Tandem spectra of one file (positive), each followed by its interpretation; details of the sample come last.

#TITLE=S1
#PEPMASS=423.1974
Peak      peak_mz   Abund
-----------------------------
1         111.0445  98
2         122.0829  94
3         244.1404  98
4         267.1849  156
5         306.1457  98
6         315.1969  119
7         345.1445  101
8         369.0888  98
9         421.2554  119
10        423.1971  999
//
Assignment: Best ion formula, uncertain: C20H32NaO8+. Another ion of the same compound would help confirm this. Observed at 312 s.

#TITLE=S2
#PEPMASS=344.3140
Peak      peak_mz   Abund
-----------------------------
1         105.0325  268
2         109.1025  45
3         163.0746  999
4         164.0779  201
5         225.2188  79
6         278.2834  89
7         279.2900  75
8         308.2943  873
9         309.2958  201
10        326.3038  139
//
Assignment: Ion C20H42NO3+, likely [M+H]+ of C20H41NO3; structure open. Observed at 314 s.

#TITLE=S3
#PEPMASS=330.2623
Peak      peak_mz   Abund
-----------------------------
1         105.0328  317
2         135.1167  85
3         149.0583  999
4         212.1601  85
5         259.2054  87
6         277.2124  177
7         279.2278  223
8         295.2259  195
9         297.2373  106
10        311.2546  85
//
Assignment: Best ion formula, uncertain: C18H36NO4+. Estimated probability 0.59. Observed at 314 s.

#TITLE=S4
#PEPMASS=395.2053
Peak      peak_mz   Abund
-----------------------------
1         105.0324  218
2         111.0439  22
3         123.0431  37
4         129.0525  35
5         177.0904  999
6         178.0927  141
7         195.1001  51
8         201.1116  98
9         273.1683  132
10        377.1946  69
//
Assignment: Best ion formula, uncertain: C21H31O7+. Estimated probability 0.69. Observed at 315 s.

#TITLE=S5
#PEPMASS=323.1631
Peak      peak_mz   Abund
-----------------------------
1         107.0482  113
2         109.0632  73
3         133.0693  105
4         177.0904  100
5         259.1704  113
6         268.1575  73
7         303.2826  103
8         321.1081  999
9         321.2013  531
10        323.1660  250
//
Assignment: Best ion formula, uncertain: C21H23O3+. A better scan would help confirm this. Much of the strong signal is not assigned to this ion. Observed at 315 s.

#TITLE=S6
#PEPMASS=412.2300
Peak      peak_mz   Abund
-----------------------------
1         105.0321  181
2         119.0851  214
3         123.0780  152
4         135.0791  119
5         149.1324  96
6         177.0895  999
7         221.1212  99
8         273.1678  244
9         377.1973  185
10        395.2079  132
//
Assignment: Best ion formula, uncertain: C21H34NO7+. A better scan would help confirm this. Estimated probability 0.72. Observed at 316 s.

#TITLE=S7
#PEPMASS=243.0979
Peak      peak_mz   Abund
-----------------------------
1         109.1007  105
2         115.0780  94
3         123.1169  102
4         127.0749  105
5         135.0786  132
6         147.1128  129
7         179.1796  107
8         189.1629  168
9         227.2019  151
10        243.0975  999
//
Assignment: Best ion formula, uncertain: C13H16NaO3+. Another ion of the same compound would help confirm this. Observed at 317 s.

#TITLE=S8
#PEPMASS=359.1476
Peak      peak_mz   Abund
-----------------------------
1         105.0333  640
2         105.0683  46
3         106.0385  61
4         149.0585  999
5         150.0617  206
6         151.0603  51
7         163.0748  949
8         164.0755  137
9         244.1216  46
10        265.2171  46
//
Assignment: Likely Triethylene glycol dibenzoate, O=C(OCCOCCOCCOC(=O)c1ccccc1)c1ccccc1 or a close isomer (C20H22O6, [M+H]+). Estimated probability 0.75. Observed at 325 s.
Possible structures for C20H22O6 [M+H]+ (probability): Triethylene glycol dibenzoate, O=C(OCCOCCOCCOC(=O)c1ccccc1)c1ccccc1, p=0.43; other, p=0.57

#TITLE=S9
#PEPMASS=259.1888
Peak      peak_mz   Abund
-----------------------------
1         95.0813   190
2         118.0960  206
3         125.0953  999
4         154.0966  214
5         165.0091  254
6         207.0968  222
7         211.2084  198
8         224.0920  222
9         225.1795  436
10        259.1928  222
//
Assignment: Best ion formula, uncertain: C14H27O4+. A better scan would help confirm this. Much of the strong signal is not assigned to this ion. Observed at 327 s.

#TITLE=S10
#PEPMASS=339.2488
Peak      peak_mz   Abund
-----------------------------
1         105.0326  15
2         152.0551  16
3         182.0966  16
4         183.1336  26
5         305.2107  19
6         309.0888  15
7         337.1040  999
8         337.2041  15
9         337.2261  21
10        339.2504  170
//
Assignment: Best ion formula, uncertain: C18H36NaO4+. A better scan would help confirm this. Much of the strong signal is not assigned to this ion. Observed at 328 s.

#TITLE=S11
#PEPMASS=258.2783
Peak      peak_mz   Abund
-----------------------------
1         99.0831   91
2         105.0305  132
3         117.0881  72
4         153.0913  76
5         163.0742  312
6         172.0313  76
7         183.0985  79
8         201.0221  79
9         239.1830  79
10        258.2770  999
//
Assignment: Best ion formula, uncertain: C16H36NO+. A better scan would help confirm this. Observed at 329 s.

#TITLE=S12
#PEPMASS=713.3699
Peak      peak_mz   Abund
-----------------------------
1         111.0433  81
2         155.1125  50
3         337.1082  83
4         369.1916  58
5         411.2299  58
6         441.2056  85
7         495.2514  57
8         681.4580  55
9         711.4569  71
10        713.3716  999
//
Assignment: Ion C34H58NaO14+, likely [M+Na]+ of C34H58O14; structure open. Another ion of the same compound would help confirm this. Estimated probability 0.76. Observed at 330 s.

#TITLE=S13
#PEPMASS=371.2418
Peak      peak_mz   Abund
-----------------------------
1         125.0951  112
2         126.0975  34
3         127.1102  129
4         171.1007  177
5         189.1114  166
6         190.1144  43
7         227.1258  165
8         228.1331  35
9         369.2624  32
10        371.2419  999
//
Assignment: Best ion formula, uncertain: C20H35O6+. A better scan would help confirm this. Estimated probability 0.71. Observed at 331 s.

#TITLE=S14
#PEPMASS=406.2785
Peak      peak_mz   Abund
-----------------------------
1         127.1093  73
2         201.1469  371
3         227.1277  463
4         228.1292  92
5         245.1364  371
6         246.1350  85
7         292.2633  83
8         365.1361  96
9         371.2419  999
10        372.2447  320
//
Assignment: Best ion formula, uncertain: C20H40NO7+. Observed at 331 s.

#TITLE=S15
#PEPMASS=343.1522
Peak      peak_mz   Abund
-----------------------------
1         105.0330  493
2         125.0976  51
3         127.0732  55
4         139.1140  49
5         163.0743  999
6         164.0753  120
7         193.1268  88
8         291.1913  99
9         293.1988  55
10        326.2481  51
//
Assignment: Likely Di(propylene glycol) dibenzoate, CC(COCC(C)OC(=O)c1ccccc1)OC(=O)c1ccccc1 or a close isomer (C20H22O5, [M+H]+). Class: Benzene and substituted derivatives. Estimated probability 0.75. Observed at 331 s.
Possible structures for C20H22O5 [M+H]+ (probability): Di(propylene glycol) dibenzoate, CC(COCC(C)OC(=O)c1ccccc1)OC(=O)c1ccccc1, p=0.43; 3-(3-benzoyloxypropoxy)propyl benzoate, O=C(OCCCOCCCOC(=O)c1ccccc1)c1ccccc1, p=0.10; 2-(2-benzoyloxypropoxy)propyl benzoate, CC(COC(=O)c1ccccc1)OCC(C)OC(=O)c1ccccc1, p=0.07; other, p=0.40

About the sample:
Organism or sample type: Homo sapiens
MS platform: maXis
Run details: material: skin swab
Data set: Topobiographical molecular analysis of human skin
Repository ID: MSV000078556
